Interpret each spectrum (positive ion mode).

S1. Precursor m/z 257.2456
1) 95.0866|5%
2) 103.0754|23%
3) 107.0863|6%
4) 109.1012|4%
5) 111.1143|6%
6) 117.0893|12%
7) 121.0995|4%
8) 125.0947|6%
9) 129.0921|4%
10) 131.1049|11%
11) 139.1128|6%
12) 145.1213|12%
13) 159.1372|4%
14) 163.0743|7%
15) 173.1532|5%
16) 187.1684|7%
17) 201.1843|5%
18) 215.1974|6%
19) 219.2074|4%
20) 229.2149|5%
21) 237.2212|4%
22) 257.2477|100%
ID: Best ion formula, uncertain: C16H33O2+. Retention time: 7.6 min.
Peaks:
m/z 95.0866 C7H11+ (C9H22O2 lost)
m/z 103.0754 C5H11O2+ (C11H22 lost)
m/z 107.0863 C8H11+ (C8H22O2 lost)
m/z 109.1012 C8H13+ (C8H20O2 lost)
m/z 111.1143 C8H15+ (C8H18O2 lost)
m/z 117.0893 C6H13O2+ (C10H20 lost)
m/z 121.0995 C9H13+ (C7H20O2 lost)
m/z 125.0947 C8H13O+ (C8H20O lost)
m/z 129.0921 C7H13O2+ (C9H20 lost)
m/z 131.1049 C7H15O2+ (C9H18 lost)
m/z 139.1128 C9H15O+ (C7H18O lost)
m/z 145.1213 C8H17O2+ (C8H16 lost)
m/z 159.1372 C9H19O2+ (C7H14 lost)
m/z 173.1532 C10H21O2+ (C6H12 lost)
m/z 187.1684 C11H23O2+ (C5H10 lost)
m/z 201.1843 C12H25O2+ (C4H8 lost)
m/z 215.1974 C13H27O2+ (C3H6 lost)
m/z 229.2149 C14H29O2+ (C2H4 lost)
m/z 257.2477 precursor
Candidates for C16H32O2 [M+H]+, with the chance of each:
Methyl pentadecanoate, CCCCCCCCCCCCCCC(=O)OC 0.11
something else 0.89

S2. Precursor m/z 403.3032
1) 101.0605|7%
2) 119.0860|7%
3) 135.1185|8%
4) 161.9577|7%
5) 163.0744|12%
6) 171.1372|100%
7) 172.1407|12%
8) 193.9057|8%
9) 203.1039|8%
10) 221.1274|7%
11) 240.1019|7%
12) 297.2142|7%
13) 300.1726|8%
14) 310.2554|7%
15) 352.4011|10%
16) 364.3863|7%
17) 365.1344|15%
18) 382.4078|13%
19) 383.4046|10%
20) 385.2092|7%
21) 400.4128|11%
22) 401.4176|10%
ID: [M+H]+ of C22H42O6; a weak lead is Triethylene glycol bis(2-ethylhexanoate), CCCCC(CC)C(=O)OCCOCCOCCOC(=O)C(CC)CCCC or something close to it. A better scan would help confirm this. Retention time: 7.4 min.
Peaks:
m/z 101.0605 C5H9O2+
m/z 119.0860 C9H11+
m/z 163.0744 C10H11O2+
m/z 171.1372 C10H19O2+
m/z 203.1039 C13H15O2+
Candidates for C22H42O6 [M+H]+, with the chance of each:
Triethylene glycol bis(2-ethylhexanoate), CCCCC(CC)C(=O)OCCOCCOCCOC(=O)C(CC)CCCC 0.17
something else 0.83

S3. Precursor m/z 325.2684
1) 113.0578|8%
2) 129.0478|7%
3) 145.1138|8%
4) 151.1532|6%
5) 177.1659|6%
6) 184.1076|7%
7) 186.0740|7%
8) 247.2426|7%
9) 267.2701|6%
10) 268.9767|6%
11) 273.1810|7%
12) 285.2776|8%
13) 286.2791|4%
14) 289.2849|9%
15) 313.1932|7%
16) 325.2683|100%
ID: Best ion formula, uncertain: C18H38NaO3+. Another ion of the same compound would help confirm this. Retention time: 7.4 min.

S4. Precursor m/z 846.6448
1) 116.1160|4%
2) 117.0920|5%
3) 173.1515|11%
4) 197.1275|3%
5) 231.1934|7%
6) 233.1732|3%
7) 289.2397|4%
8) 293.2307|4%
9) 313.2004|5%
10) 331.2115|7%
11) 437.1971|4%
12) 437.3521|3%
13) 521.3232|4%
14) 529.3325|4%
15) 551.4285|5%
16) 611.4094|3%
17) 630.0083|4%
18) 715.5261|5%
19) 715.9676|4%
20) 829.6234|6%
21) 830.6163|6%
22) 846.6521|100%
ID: Best ion formula, uncertain: C43H92NO14+. Likely class: Organooxygen compounds. A better scan would help confirm this. Retention time: 7.7 min.
Peaks:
m/z 117.0920 C6H13O2+
m/z 173.1515 C10H21O2+
m/z 231.1934 C13H27O3+
m/z 233.1732 C12H25O4+
m/z 293.2307 C15H33O5+
m/z 313.2004 C17H29O5+
m/z 331.2115 C17H31O6+
m/z 715.5261 C40H75O10+ (C3H17NO4 lost)
m/z 829.6234 C43H89O14+ (NH3 lost)
m/z 830.6163 C42H88NO14+ (CH4 lost)
m/z 846.6521 precursor

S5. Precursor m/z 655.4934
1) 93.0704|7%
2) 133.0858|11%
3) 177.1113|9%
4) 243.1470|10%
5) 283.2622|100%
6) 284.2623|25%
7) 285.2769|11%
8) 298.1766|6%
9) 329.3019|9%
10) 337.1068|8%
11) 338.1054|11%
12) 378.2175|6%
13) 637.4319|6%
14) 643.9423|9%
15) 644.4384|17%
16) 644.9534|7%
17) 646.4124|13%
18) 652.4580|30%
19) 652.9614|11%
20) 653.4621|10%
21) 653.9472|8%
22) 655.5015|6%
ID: Best ion formula, uncertain: C34H71O11+. A better scan would help confirm this. Retention time: 7.3 min.
Peaks:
m/z 93.0704 C7H9+
m/z 133.0858 C6H13O3+
m/z 177.1113 C8H17O4+
m/z 283.2622 C18H35O2+
m/z 285.2769 C18H37O2+
m/z 329.3019 C20H41O3+
m/z 655.5015 precursor
Candidates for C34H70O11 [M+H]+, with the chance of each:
CCCCCCCCCCCCCCOCCOCCOCCOCCOCCOCCOCCOCCOCCOCCO 0.24
something else 0.76

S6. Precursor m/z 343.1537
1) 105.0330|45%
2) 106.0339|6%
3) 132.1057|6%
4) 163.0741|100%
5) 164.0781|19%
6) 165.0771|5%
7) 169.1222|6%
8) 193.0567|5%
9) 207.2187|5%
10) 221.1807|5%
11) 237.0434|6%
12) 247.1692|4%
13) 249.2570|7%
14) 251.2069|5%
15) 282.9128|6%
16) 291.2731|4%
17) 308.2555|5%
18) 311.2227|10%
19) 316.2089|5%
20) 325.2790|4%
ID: Tentatively Di(propylene glycol) dibenzoate, CC(COCC(C)OC(=O)c1ccccc1)OC(=O)c1ccccc1 (C20H22O5, [M+H]+). Likely class: Benzene and substituted derivatives. A better scan would help confirm this. Retention time: 7.5 min.
Peaks:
m/z 105.0330 C7H5O+
m/z 163.0741 C10H11O2+ (C10H12O3 lost)
m/z 169.1222 C10H17O2+ (C10H6O3 lost)
Candidates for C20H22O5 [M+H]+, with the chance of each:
Di(propylene glycol) dibenzoate, CC(COCC(C)OC(=O)c1ccccc1)OC(=O)c1ccccc1 0.61
2-(2-benzoyloxypropoxy)propyl benzoate, CC(COC(=O)c1ccccc1)OCC(C)OC(=O)c1ccccc1 0.07
3-(3-benzoyloxypropoxy)propyl benzoate, O=C(OCCCOCCCOC(=O)c1ccccc1)c1ccccc1 0.06
2-(1-benzoyloxypropan-2-yloxy)propyl benzoate, CC(COC(=O)c1ccccc1)OC(C)COC(=O)c1ccccc1 0.06
something else 0.20

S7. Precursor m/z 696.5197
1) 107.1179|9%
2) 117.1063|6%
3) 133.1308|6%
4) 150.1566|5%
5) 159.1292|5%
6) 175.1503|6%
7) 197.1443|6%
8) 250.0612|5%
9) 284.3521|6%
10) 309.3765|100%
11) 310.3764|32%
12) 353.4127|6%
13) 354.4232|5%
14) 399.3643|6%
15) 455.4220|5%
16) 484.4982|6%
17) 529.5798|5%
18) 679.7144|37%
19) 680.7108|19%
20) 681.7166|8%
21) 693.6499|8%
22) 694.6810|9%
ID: Best ion formula, uncertain: C36H74NO11+. A better scan would help confirm this. Some main peaks are unassigned, so the spectrum may be mixed. Retention time: 7.7 min.

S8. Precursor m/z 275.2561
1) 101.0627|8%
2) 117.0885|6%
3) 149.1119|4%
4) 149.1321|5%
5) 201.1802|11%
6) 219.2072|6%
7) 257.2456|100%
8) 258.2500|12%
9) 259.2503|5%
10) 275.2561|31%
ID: Best ion formula, uncertain: C16H35O3+. Another ion of the same compound would help confirm this. Retention time: 7.6 min.
Peaks:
m/z 117.0885 C6H13O2+ (C10H22O lost)
m/z 149.1321 C11H17+ (C5H18O3 lost)
m/z 257.2456 C16H33O2+ (H2O lost)
m/z 275.2561 precursor

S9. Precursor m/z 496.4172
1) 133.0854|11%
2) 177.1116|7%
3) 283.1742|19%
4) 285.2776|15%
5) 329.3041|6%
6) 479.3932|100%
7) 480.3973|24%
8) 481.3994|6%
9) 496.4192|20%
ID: [M+NH4]+ of C26H54O7; a weak lead is 3,6,9,12,15,18-Hexaoxadotriacontan-1-ol, CCCCCCCCCCCCCCOCCOCCOCCOCCOCCOCCO or something close to it. Retention time: 7.3 min.
Peaks:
m/z 283.1742 C12H27O7+
m/z 479.3932 C26H55O7+ (NH3 lost)
m/z 496.4192 precursor
Candidates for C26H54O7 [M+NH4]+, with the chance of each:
3,6,9,12,15,18-Hexaoxadotriacontan-1-ol, CCCCCCCCCCCCCCOCCOCCOCCOCCOCCOCCO 0.66
something else 0.34

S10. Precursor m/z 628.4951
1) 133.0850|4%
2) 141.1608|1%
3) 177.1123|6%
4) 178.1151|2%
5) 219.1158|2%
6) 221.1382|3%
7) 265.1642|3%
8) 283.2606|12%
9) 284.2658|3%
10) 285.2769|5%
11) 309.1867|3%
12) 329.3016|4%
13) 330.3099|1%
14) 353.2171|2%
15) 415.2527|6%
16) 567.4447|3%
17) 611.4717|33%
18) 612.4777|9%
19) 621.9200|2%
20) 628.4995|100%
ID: [M+NH4]+ of C32H66O10; a weak lead is CCCCCCCCCCCCCCOCCOCCOCCOCCOCCOCCOCCOCCOCCO or something close to it. A better scan would help confirm this. Retention time: 7.3 min.
Peaks:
m/z 133.0850 C6H13O3+
m/z 177.1123 C8H17O4+
m/z 219.1158 C17H15+
m/z 221.1382 C10H21O5+
m/z 265.1642 C12H25O6+
m/z 283.2606 C18H35O2+
m/z 285.2769 C18H37O2+
m/z 329.3016 C20H41O3+
m/z 415.2527 C18H39O10+
m/z 567.4447 C30H63O9+ (C2H7NO lost)
m/z 611.4717 C32H67O10+ (NH3 lost)
m/z 628.4995 precursor
Candidates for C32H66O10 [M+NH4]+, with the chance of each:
CCCCCCCCCCCCCCOCCOCCOCCOCCOCCOCCOCCOCCOCCO 0.59
something else 0.41

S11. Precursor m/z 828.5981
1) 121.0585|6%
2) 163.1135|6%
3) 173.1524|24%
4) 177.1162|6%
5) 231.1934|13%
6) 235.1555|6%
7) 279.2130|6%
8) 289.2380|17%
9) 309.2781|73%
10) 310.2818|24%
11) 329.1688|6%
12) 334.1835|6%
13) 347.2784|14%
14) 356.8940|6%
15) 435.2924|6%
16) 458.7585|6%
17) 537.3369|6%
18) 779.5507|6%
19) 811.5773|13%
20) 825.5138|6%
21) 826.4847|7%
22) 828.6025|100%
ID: Best ion formula, uncertain: C42H86NO14+. A better scan would help confirm this. Retention time: 7.6 min.
Peaks:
m/z 173.1524 C10H21O2+
m/z 231.1934 C13H27O3+
m/z 279.2130 C14H31O5+
m/z 309.2781 C20H37O2+
m/z 334.1835 C15H28NO7+
m/z 347.2784 C19H39O5+
m/z 435.2924 C22H43O8+
m/z 779.5507 C41H79O13+ (CH7NO lost)
m/z 811.5773 C42H83O14+ (NH3 lost)
m/z 828.6025 precursor

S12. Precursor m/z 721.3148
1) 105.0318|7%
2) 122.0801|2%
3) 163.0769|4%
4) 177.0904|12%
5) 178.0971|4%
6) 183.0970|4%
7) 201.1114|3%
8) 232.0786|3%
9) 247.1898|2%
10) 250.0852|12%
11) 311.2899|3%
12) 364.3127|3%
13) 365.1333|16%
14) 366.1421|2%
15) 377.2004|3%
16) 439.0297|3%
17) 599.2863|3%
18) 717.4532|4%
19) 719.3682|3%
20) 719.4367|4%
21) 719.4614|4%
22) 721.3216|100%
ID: Likely formula C38H50O12 ([M+Na]+, ion C38H50NaO12+). A better scan would help confirm this. Retention time: 7.3 min.
Peaks:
m/z 177.0904 C11H13O2+
m/z 183.0970 C8H16NaO3+
m/z 201.1114 C10H17O4+
m/z 247.1898 C13H27O4+
m/z 311.2899 C20H39O2+
m/z 439.0297 C19H12NaO11+
m/z 721.3216 precursor

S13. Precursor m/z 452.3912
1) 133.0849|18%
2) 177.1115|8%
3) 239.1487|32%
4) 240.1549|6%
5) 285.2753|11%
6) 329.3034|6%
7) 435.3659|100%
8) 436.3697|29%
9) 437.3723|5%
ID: [M+NH4]+ of C24H50O6; a weak lead is CCCCCCCCCCCCCCOCCOCCOCCOCCOCCO or something close to it. Likely class: Organooxygen compounds. Retention time: 7.4 min.
Peaks:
m/z 239.1487 C10H23O6+
m/z 435.3659 C24H51O6+ (NH3 lost)
Candidates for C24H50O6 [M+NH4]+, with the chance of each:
CCCCCCCCCCCCCCOCCOCCOCCOCCOCCO 0.52
something else 0.48

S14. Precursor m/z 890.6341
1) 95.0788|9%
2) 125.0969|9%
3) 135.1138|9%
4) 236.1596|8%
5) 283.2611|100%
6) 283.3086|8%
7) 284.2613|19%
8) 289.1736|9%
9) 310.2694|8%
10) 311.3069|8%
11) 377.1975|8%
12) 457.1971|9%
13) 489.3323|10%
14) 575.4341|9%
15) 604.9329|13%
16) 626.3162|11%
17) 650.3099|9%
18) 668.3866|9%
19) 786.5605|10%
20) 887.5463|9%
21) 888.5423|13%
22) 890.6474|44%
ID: [M+NH4]+ of C44H88O16; a weak lead is CCCCCCCCCCCCCCCC(=O)OCCOCCOCCOCCOCCOCCOCCOCCOCCOCCOCCOCCOCCOCCO or something close to it. A better scan would help confirm this. Retention time: 7.5 min.
Peaks:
m/z 125.0969 C8H13O+
m/z 283.2611 C18H35O2+
m/z 310.2694 C19H36NO2+
m/z 489.3323 C33H45O3+
Candidates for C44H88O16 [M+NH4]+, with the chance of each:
CCCCCCCCCCCCCCCC(=O)OCCOCCOCCOCCOCCOCCOCCOCCOCCOCCOCCOCCOCCOCCO 0.61
something else 0.39

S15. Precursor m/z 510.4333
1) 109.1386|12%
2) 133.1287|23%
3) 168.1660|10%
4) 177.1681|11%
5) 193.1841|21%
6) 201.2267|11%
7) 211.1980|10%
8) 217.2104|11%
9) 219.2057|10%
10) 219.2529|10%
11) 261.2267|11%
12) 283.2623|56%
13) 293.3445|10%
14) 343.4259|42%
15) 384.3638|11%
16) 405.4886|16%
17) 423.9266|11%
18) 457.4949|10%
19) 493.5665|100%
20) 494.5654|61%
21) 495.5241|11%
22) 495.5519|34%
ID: The ion is C27H60NO7+. A better scan would help confirm this. Retention time: 7.7 min.

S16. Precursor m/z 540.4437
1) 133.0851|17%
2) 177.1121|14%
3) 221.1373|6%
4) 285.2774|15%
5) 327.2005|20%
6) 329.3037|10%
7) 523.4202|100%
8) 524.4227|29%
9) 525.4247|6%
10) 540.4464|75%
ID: [M+NH4]+ of C28H58O8; a weak lead is CCCCCCCCCCCCCCOCCOCCOCCOCCOCCOCCOCCO or something close to it. Retention time: 7.3 min.
Peaks:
m/z 285.2774 C18H37O2+
m/z 327.2005 C14H31O8+
m/z 523.4202 C28H59O8+ (NH3 lost)
m/z 540.4464 precursor
Candidates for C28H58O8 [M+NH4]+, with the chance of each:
CCCCCCCCCCCCCCOCCOCCOCCOCCOCCOCCOCCO 0.65
something else 0.35

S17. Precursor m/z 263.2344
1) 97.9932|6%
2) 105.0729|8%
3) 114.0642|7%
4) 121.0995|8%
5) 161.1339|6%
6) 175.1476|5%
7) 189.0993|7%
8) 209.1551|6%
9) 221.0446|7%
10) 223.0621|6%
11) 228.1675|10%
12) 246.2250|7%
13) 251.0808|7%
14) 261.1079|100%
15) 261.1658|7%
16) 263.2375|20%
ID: Best ion formula, uncertain: C18H31O+. A better scan would help confirm this. Some main peaks are unassigned, so the spectrum may be mixed. Retention time: 7.3 min.

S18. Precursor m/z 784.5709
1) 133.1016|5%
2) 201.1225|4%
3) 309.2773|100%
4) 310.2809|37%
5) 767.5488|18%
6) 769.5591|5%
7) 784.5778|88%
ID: Likely formula C40H78O13 ([M+NH4]+, ion C40H82NO13+). Retention time: 7.6 min.
Peaks:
m/z 133.1016 C10H13+
m/z 309.2773 C20H37O2+
m/z 767.5488 C40H79O13+ (NH3 lost)
m/z 784.5778 precursor
Candidates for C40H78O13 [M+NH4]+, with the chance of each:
CCCCCCCCC=CCCCCCCCC(=O)OCCOCCOCCOCCOCCOCCOCCOCCOCCOCCOCCO (in silico) 0.20
something else 0.80

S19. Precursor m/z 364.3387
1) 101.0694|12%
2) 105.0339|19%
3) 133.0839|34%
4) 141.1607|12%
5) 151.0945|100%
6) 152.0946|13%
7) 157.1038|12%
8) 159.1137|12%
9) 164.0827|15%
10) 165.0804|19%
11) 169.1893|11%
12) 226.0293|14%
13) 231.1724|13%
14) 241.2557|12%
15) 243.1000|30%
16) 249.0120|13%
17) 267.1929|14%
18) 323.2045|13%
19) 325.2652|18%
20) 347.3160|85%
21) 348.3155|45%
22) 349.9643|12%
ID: Best ion formula, uncertain: C20H46NO4+. A better scan would help confirm this. Retention time: 7.4 min.

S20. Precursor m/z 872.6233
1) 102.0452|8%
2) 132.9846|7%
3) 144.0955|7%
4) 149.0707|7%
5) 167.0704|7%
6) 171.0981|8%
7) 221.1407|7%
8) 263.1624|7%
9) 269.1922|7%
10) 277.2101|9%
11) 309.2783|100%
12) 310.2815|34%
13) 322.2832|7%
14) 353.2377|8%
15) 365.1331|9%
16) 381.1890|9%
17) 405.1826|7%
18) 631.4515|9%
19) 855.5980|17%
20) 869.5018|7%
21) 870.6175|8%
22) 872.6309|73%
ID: Likely formula C44H86O15 ([M+NH4]+, ion C44H90NO15+). A better scan would help confirm this. Retention time: 7.6 min.
Peaks:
m/z 167.0704 C9H11O3+
m/z 263.1624 C16H23O3+
m/z 309.2783 C20H37O2+
m/z 381.1890 C20H29O7+
m/z 855.5980 C44H87O15+ (NH3 lost)
m/z 872.6309 precursor
Candidates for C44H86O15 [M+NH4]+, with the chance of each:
CCCCCCCCC=CCCCCCCCC(=O)OCCOCCOCCOCCOCCOCCOCCOCCOCCOCCOCCOCCOCCO (in silico) 0.14
something else 0.86

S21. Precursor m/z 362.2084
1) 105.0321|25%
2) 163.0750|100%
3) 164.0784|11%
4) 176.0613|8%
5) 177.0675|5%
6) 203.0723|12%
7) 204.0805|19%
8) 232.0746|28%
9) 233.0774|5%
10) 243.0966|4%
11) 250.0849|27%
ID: [M+H]+ of C24H27NO2, probably Octocrylene, CCCCC(CC)COC(=O)C(C#N)=C(c1ccccc1)c1ccccc1. Retention time: 7.3 min.
Peaks:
m/z 105.0321 C7H5O+
m/z 163.0750 C10H11O2+ (C14H17N lost)
m/z 177.0675 C14H9+ (C10H19NO2 lost)
m/z 204.0805 C15H10N+ from *C(C#N)=C(c1ccccc1)c1ccccc1
m/z 232.0746 C16H10NO+ from *C(=O)C(C#N)=C(c1ccccc1)c1ccccc1
m/z 250.0849 C16H12NO2+ from *OC(=O)C(C#N)=C(c1ccccc1)c1ccccc1
Candidates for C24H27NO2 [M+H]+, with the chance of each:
Octocrylene, CCCCC(CC)COC(=O)C(C#N)=C(c1ccccc1)c1ccccc1 0.78
octan-2-yl 2-cyano-3,3-diphenylprop-2-enoate, CCCCCCC(C)OC(=O)C(C#N)=C(c1ccccc1)c1ccccc1 0.07
octyl 2-cyano-3,3-diphenylprop-2-enoate, CCCCCCCCOC(=O)C(C#N)=C(c1ccccc1)c1ccccc1 0.05
something else 0.10

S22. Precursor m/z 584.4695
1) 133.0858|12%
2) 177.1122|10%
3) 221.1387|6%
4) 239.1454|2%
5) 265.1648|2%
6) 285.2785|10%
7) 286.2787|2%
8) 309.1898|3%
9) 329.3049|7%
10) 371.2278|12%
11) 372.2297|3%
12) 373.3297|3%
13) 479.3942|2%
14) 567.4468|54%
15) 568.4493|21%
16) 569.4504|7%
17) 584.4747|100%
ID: [M+NH4]+ of C30H62O9; a weak lead is CCCCCCCCCCCCCCOCCOCCOCCOCCOCCOCCOCCOCCO or something close to it. Retention time: 7.3 min.
Peaks:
m/z 133.0858 C6H13O3+
m/z 177.1122 C8H17O4+
m/z 221.1387 C10H21O5+
m/z 239.1454 C10H23O6+
m/z 265.1648 C12H25O6+
m/z 285.2785 C18H37O2+
m/z 309.1898 C14H29O7+
m/z 371.2278 C16H35O9+
m/z 479.3942 C26H55O7+ (C4H11NO2 lost)
m/z 567.4468 C30H63O9+ (NH3 lost)
m/z 584.4747 precursor
Candidates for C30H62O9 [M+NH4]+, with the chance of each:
CCCCCCCCCCCCCCOCCOCCOCCOCCOCCOCCOCCOCCO 0.52
something else 0.48

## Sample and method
Species: Homo sapiens
Instrument: maXis
Sample metadata: material: skin swab
Study: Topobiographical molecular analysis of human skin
